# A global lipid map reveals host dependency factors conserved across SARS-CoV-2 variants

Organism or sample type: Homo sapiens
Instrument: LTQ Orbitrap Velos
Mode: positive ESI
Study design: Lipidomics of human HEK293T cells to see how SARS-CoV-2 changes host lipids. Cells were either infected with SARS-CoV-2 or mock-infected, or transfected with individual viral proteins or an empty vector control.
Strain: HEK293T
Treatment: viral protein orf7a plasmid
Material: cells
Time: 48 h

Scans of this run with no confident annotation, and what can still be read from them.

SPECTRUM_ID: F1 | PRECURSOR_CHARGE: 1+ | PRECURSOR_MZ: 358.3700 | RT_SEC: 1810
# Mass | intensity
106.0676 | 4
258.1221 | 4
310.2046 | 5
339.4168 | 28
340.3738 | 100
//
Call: Ion formula probably C22H48NO2+.

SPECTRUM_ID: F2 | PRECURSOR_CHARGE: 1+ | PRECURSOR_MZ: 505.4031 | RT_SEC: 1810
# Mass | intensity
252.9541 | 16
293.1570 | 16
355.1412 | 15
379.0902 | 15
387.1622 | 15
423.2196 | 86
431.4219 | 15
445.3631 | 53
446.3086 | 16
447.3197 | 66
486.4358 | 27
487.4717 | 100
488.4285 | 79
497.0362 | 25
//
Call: Ion formula probably C30H53N2O4+. This scan alone may not settle the call. Some main peaks are unassigned, so the spectrum may be mixed.

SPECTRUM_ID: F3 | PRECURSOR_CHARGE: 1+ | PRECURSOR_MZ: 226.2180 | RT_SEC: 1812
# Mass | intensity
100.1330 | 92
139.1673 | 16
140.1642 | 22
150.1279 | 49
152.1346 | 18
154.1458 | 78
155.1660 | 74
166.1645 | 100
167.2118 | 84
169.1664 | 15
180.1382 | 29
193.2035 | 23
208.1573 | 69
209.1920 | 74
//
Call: Ion formula probably C14H28NO+. This scan alone may not settle the call. Some main peaks are unassigned, so the spectrum may be mixed.

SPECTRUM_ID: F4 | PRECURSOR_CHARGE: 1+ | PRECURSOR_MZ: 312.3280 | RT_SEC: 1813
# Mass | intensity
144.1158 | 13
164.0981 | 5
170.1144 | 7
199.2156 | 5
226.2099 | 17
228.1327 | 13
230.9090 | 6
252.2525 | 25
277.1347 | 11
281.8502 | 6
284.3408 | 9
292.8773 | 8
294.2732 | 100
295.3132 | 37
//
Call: Ion formula probably C20H42NO+. This scan alone may not settle the call. Some main peaks are unassigned, so the spectrum may be mixed.

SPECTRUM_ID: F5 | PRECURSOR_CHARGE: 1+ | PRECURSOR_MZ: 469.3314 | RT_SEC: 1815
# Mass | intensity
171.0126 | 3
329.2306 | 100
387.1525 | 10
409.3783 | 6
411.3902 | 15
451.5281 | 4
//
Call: Ion formula probably C28H46NaO4+. This scan alone may not settle the call. Some main peaks are unassigned, so the spectrum may be mixed.

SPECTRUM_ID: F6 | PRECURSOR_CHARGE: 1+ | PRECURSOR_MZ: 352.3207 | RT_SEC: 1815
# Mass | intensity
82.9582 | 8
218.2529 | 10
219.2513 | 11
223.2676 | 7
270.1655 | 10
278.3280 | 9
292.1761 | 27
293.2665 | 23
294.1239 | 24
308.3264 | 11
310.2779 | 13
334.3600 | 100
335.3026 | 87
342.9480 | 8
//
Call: Ion formula probably C20H43NNaO2+. This ion alone may not settle the call. Some main peaks are unassigned, so the spectrum may be mixed.

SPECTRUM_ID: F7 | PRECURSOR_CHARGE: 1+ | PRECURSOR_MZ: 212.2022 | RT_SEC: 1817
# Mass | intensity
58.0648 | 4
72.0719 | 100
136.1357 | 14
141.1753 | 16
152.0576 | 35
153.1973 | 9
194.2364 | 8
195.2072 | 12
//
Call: Ion formula probably C13H26NO+. This scan alone may not settle the call. Some main peaks are unassigned, so the spectrum may be mixed.

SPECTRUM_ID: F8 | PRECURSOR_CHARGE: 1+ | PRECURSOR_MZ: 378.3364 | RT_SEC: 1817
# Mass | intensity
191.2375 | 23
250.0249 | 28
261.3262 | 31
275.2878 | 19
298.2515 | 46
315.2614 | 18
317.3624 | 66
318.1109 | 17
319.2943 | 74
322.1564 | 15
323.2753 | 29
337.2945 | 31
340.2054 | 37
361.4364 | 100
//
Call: Ion formula probably C22H45NNaO2+. This ion alone may not settle the call. Some main peaks are unassigned, so the spectrum may be mixed.

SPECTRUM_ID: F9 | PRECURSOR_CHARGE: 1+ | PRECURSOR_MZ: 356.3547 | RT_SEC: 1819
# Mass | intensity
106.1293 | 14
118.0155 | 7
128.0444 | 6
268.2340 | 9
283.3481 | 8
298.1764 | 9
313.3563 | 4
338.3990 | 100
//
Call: Composition C22H46NO2+; not identified further. This scan alone may not settle the call. Some main peaks are unassigned, so the spectrum may be mixed.

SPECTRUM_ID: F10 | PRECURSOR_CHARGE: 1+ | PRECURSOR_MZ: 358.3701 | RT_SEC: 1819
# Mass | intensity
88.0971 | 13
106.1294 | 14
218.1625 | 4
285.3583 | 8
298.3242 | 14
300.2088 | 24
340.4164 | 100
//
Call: Ion formula probably C22H48NO2+.

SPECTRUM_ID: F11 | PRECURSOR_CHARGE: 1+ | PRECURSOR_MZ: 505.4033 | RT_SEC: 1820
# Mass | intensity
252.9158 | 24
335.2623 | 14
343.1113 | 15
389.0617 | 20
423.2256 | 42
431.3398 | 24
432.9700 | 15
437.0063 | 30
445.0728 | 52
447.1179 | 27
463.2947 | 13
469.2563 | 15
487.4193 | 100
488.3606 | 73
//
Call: Ion formula probably C30H53N2O4+. This scan alone may not settle the call. Some main peaks are unassigned, so the spectrum may be mixed.

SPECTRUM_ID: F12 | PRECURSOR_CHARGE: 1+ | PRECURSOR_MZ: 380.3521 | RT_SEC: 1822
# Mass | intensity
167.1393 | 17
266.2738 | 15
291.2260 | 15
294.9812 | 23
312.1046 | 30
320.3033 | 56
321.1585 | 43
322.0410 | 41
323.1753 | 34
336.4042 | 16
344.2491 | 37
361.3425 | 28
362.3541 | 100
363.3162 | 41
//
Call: Ion formula probably C22H47NNaO2+. This ion alone may not settle the call. Some main peaks are unassigned, so the spectrum may be mixed.

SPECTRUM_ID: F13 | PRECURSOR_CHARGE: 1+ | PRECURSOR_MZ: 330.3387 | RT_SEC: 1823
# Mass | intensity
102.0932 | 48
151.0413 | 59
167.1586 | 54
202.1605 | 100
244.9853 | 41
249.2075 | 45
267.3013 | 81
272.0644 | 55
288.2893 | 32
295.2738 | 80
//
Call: Ion formula probably C20H44NO2+. Some main peaks are unassigned, so the spectrum may be mixed.

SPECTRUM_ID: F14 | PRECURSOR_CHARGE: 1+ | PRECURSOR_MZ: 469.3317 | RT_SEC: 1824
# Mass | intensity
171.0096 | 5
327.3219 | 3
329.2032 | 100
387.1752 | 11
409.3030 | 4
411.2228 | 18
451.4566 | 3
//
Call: Ion formula probably C28H46NaO4+. This scan alone may not settle the call. Some main peaks are unassigned, so the spectrum may be mixed.

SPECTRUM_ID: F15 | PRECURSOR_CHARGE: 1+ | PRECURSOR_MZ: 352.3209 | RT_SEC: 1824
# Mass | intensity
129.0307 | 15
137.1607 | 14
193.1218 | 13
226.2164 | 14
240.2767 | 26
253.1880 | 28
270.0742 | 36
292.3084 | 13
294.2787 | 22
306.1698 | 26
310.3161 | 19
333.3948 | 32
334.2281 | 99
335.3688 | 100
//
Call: Ion formula probably C20H43NNaO2+. This ion alone may not settle the call. Some main peaks are unassigned, so the spectrum may be mixed.
